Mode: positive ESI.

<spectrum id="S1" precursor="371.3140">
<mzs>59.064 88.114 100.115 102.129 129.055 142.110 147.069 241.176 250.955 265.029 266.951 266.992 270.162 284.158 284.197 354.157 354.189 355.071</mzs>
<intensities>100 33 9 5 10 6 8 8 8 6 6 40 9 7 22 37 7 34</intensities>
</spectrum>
Best ion formula, uncertain: C22H43O4+. This spectrum alone may not be enough to confirm it. RT 0.1 min.

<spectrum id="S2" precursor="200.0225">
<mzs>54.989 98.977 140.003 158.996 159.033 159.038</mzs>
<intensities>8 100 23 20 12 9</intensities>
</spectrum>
Probably not a sample metabolite as such: calcium adduct ion, CaC6H10NO4+. Estimated probability 0.80. RT 1.2 min.

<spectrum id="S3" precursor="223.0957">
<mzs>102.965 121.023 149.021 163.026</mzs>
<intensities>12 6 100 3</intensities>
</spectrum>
Best ion formula, uncertain: C12H15O4+. Much of the strong signal is not assigned to this ion. RT 1.1 min.

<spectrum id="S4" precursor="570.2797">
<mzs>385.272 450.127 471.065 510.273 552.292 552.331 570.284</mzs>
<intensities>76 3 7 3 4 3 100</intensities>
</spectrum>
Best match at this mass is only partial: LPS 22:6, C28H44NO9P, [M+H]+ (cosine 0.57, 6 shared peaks). RT 0.8 min.

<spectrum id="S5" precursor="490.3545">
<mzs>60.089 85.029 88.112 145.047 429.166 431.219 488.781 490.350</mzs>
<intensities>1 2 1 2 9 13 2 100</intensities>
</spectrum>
Best ion formula, uncertain: C26H50NO7+. What was isolated is the M+2 isotope of that ion. RT 1.1 min.

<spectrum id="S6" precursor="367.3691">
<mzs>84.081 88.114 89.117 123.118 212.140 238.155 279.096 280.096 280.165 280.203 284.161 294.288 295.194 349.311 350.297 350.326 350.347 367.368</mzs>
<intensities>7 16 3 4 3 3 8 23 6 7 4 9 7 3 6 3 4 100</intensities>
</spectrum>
Fragments with one fitting formula: 123.118 C9H15+, 84.081 C5H10N+. Commonly read as 84.081 (lysine or pipecolate immonium), though other structures fit. RT 1.5 min.

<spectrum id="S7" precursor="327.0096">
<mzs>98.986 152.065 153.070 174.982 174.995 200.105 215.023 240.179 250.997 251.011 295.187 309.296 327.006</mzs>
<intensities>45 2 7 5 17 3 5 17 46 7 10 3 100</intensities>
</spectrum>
Best ion formula, uncertain: C9H19Cl3O4P+. This scan alone may not settle the call. RT 1.5 min.

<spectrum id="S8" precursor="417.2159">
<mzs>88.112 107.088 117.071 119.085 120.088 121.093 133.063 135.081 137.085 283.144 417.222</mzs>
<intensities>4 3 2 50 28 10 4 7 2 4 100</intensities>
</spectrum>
Fragments with one fitting formula: 119.085 C9H11+, 88.112 C5H14N+. RT 0.6 min.

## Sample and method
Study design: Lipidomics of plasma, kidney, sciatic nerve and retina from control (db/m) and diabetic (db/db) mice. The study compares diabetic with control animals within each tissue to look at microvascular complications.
Run type: pooled QC
Title: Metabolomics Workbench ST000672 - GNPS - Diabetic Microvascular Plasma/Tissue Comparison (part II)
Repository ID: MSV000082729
